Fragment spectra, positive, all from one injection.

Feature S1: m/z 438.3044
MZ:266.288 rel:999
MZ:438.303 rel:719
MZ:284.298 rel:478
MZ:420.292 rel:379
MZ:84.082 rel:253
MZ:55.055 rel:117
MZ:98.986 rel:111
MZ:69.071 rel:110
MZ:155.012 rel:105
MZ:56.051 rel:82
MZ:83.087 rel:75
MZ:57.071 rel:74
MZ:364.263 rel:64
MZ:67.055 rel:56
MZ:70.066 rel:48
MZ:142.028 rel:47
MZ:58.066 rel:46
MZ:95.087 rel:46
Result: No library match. No formula scored well. Mass differences fit H2O to 420.292. Small ions: 84.082 C5H10N+, 83.087 C6H11+, 69.071 C5H9+, 56.051 C3H6N+, 55.055 C4H7+. tR 7.8 min.

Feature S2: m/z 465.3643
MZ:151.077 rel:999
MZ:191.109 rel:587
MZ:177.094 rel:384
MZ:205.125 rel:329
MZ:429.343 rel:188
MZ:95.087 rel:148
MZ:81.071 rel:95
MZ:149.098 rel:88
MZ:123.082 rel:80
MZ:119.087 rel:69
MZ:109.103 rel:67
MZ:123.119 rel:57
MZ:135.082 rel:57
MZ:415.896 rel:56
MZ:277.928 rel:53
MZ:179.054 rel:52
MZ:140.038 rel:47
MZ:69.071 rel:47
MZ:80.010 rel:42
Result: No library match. No formula scored well. Mass differences fit 2 H2O to 429.343. Small ions: 135.082 C9H11O+, 95.087 C7H11+, 81.071 C6H9+. tR 7.8 min.

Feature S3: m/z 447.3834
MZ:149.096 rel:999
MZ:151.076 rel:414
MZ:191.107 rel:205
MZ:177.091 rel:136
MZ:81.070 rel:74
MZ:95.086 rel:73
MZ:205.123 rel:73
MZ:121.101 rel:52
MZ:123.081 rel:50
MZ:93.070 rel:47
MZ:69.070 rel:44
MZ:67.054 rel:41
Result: Main product ions: 151.076 C9H11O2+, 149.096 C10H13O+. Likely formula C29H50O3 ([M+H]+, ion C29H51O3+). Likely class: Prenol lipids. tR 7.9 min.
Chance of each structure for C29H50O3 [M+H]+: Tocopherylquinone, CC1=C(C)C(=O)C(CCC(C)(O)CCCC(C)CCCC(C)CCCC(C)C)=C(C)C1=O (0.30); Cc1c(O)c(C)c2c(c1CO)OC(C)(CCCC(C)CCCC(C)CCCC(C)C)CC2 (0.18); CC1=C(C)C2=C(CCC(C)(CCCC(C)CCCC(C)CCCC(C)C)O2)C(C)(O)C1=O (0.11); COc1cc2c(c(C)c1C)OC(C)(CCCC(C)CCCC(C)CCCC(C)C)C(O)C2 (0.04); other (0.37)

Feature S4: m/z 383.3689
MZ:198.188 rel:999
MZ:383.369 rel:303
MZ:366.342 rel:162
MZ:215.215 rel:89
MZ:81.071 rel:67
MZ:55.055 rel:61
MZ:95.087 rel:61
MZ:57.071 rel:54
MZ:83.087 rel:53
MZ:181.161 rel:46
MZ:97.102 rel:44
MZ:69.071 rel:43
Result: The ion is C28H47+. A better scan would help confirm this. Much of the strong signal is not assigned to this ion. tR 7.8 min.

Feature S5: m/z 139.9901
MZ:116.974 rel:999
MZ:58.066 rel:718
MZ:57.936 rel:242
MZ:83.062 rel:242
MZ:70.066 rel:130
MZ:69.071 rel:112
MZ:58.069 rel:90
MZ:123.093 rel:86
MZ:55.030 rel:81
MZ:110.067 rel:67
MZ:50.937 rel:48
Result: Likely inorganic or metal-containing ion. A better scan would help confirm this. tR 7.8 min.

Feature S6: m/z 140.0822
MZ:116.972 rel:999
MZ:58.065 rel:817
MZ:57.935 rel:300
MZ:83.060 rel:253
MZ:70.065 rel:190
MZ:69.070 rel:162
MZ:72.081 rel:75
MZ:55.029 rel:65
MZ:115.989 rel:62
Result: Likely formula C6H9N3O ([M+H]+, ion C6H10N3O+). tR 8.0 min.

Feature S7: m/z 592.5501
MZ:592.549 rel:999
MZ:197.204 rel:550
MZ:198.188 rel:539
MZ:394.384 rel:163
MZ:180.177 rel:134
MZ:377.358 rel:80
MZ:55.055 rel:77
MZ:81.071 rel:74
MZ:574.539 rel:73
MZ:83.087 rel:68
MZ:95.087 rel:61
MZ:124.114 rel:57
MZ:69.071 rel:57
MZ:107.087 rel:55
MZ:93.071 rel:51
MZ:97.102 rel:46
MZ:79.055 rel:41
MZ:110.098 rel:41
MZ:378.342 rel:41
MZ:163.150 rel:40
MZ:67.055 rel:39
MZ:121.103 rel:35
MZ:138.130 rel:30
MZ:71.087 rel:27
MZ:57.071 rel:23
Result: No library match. No formula scored well. Mass differences fit H2O to 574.539. Small ions: 83.087 C6H11+, 81.071 C6H9+, 79.055 C6H7+, 69.071 C5H9+, 55.055 C4H7+. tR 7.8 min.

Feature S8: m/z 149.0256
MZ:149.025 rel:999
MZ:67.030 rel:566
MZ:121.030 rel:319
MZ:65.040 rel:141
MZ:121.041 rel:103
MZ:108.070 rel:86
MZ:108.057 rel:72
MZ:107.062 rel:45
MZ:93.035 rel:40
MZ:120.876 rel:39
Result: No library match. No formula scored well. Mass differences fit CO to 121.030. tR 7.8 min.

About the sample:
Organism: Mus musculus
Instrument: Q Exactive
Study: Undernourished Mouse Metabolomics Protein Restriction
